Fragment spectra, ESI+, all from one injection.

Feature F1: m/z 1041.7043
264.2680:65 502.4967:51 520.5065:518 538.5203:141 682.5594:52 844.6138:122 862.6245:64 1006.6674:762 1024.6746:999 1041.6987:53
Likely formula C52H97NO18 ([M+NH4]+, ion C52H101N2O18+). Likely class: Sphingolipids. (p = 0.98). Retention 5.7 min.
Peak formulas, by exact mass: 1041.6987 C52H101N2O18+ (precursor); 1024.6746 C52H98NO18+ loss of NH3; 1006.6674 C52H96NO17+ loss of H2O + NH3; 862.6245 C46H88NO13+ loss of C6H13NO5; 844.6138 C46H86NO12+ loss of C6H15NO6; 682.5594 C40H76NO7+; 502.4967 C34H64NO+; 264.2680 C18H34N+
Ranked candidates for C52H97NO18 [M+NH4]+: CCCCCCCCCCCCCC=CC(O)C(COC1OC(CO)C(OC2OC(CO)C(OC3OC(CO)C(O)C(O)C3O)C(O)C2O)C(O)C1O)NC(=O)CCCCCCCCCCCCCCC: 0.30; iGb3Cer d18:0/16:1, CCCCCCCCCC=CCCCCC(=O)NC(COC1OC(CO)C(OC2OC(CO)C(O)C(OC3OC(CO)C(O)C(O)C3O)C2O)C(O)C1O)C(O)CCCCCCCCCCCCCCC: 0.09; CCCCCCCCCCCCCC=CC(O)C(COC1OC(COC2OC(COC3OC(CO)C(O)C(O)C3O)C(O)C(O)C2O)C(O)C(O)C1O)NC(=O)CCCCCCCCCCCCCCC: 0.06; CCCCCCCCCCC=CCCCCCCCCCCCC(=O)NC(COC1OC(CO)C(OC2OC(CO)C(OC3OC(CO)C(O)C(O)C3O)C(O)C2O)C(O)C1O)C(O)CCCCCCC: 0.03; something else: 0.52

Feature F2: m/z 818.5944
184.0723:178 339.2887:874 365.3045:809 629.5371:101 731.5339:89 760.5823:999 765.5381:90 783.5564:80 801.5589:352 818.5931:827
Tentative composition C44H85NO10P+. Likely class: Glycerophospholipids. (p = 0.60). Retention 5.9 min.
Peak formulas, by exact mass: 818.5931 C44H85NO10P+ (precursor); 783.5564 C44H80O9P+ loss of H2O + NH3; 760.5823 C42H83NO8P+ loss of C2H2O2; 629.5371 C37H73O7+ loss of C7H12NO3P; 365.3045 C23H41O3+; 339.2887 C21H39O3+; 184.0723 C9H12O4+•

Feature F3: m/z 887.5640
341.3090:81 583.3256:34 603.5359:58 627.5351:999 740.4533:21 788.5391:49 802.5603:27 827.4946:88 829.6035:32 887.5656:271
Tentatively the lipid PI 38:4 (C47H83O13P, [M+H]+). (p = 0.64). Retention 5.9 min.
Peak formulas, by exact mass: 887.5656 C47H84O13P+ (precursor); 627.5351 C41H71O4+; 603.5359 C39H71O4+

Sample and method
Sample origin: Homo sapiens
Material: cultured liver cells
Method: positive mode QTOF
Strain: Huh-7
Title: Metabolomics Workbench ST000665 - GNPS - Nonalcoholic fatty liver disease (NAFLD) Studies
